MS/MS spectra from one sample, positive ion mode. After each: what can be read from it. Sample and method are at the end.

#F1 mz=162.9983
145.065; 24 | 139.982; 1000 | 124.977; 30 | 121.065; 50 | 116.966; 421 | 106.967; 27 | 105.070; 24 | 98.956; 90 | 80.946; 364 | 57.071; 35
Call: Likely inorganic or metal-containing ion. Eluted at 8.3 min.

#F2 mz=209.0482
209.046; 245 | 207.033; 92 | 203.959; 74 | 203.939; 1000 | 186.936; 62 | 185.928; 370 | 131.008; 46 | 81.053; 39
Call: Likely inorganic or metal-containing ion. Eluted at 8.3 min.

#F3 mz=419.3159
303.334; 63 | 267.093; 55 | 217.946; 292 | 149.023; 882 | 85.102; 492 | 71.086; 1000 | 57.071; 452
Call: Ranked ion formulas (unconfirmed): C26H43O4+, score 0.90. The first would be C26H42O4 as [M+H]+. Under C26H43O4+: peaks explained: 149.023 C8H5O3+, 85.102 C6H13+, 71.086 C5H11+, 57.071 C4H9+. Eluted at 8.3 min.

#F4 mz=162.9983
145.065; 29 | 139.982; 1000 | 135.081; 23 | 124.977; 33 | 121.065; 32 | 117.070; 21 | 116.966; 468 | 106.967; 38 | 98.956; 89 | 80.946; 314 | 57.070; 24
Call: Likely inorganic or metal-containing ion. Eluted at 8.4 min.

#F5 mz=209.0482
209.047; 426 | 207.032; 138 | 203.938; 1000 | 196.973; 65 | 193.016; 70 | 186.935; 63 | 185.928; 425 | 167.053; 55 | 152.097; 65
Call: Likely inorganic or metal-containing ion. Eluted at 8.4 min.

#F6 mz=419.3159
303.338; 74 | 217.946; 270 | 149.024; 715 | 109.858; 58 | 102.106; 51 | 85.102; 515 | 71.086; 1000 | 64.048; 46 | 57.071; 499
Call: Ranked ion formulas (unconfirmed): C26H43O4+, score 0.82. The first would be C26H42O4 as [M+H]+. Under C26H43O4+: main product ions: 149.024 C8H5O3+, 85.102 C6H13+, 71.086 C5H11+, 57.071 C4H9+. Eluted at 8.4 min.

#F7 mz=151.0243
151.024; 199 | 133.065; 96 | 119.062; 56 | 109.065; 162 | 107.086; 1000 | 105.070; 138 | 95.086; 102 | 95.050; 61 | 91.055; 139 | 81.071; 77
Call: Not annotated. Eluted at 8.4 min.

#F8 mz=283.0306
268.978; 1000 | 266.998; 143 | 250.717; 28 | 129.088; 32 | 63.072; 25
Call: Likely inorganic or metal-containing ion. Eluted at 8.4 min.

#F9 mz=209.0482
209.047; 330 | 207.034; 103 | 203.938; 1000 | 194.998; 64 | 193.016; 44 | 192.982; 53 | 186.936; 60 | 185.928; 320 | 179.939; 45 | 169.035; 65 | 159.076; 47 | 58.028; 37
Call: Likely inorganic or metal-containing ion. Eluted at 8.5 min.

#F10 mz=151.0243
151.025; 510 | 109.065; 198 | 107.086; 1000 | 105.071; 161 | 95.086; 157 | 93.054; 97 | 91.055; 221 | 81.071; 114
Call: No confident match or formula. Eluted at 8.5 min.

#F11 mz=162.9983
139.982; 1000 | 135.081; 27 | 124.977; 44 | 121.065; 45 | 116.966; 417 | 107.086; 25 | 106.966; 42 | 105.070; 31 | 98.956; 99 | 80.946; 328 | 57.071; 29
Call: Likely inorganic or metal-containing ion. Eluted at 8.5 min.

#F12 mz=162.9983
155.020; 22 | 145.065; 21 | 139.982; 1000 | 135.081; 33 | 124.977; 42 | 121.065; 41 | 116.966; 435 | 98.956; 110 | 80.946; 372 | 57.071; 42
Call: Likely inorganic or metal-containing ion. Eluted at 8.6 min.

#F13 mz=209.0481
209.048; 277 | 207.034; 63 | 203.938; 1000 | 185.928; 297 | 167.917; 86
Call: Likely inorganic or metal-containing ion. Eluted at 8.6 min.

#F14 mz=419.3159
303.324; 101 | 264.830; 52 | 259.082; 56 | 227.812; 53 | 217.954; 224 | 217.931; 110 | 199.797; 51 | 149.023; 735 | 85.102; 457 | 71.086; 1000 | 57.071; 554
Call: Fragments with one fitting formula: 85.102 C6H13+, 71.086 C5H11+, 57.071 C4H9+. Eluted at 8.7 min.

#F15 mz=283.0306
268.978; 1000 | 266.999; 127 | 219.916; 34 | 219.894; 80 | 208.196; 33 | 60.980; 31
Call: Likely inorganic or metal-containing ion. Eluted at 8.7 min.

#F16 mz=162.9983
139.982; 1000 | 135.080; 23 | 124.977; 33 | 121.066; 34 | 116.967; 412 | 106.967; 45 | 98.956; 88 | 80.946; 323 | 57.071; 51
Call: Likely inorganic or metal-containing ion. Eluted at 8.7 min.

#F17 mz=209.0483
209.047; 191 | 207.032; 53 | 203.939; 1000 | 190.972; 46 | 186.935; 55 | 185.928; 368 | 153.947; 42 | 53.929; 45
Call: Likely inorganic or metal-containing ion. Eluted at 8.7 min.

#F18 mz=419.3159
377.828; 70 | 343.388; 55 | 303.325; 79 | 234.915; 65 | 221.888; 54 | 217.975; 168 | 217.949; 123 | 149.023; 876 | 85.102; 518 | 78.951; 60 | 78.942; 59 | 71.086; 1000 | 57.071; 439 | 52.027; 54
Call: Ranked ion formulas (unconfirmed): C26H43O4+, score 0.78. The first would be C26H42O4 as [M+H]+. Under C26H43O4+: peaks explained: 149.023 C8H5O3+, 85.102 C6H13+, 71.086 C5H11+, 57.071 C4H9+. Eluted at 8.7 min.

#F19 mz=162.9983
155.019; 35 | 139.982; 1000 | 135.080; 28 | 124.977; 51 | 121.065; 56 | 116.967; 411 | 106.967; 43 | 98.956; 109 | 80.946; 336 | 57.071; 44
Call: Likely inorganic or metal-containing ion. Eluted at 8.8 min.

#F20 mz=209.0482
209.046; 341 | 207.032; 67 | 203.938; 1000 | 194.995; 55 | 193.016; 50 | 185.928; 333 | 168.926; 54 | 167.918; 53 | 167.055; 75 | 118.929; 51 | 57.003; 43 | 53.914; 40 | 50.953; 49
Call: Likely inorganic or metal-containing ion. Eluted at 8.8 min.

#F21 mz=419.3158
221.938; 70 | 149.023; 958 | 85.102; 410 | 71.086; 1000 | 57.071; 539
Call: Fragments with one fitting formula: 149.023 C8H5O3+, 85.102 C6H13+, 71.086 C5H11+. Often a marker: 149.023 (phthalate); isomers are possible. Eluted at 8.8 min.

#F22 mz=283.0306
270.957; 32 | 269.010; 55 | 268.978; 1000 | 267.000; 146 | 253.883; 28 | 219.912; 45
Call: Likely inorganic or metal-containing ion. Eluted at 8.9 min.

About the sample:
Source: Pleurocapsa sp. PCC 7327
Mass spectrometer: Q Exactive HF
Sample: material: cell pellet; method: C18 reverse phase, positive ESI, Q Exactive HF; extract: methanol-water (4:1)
Project: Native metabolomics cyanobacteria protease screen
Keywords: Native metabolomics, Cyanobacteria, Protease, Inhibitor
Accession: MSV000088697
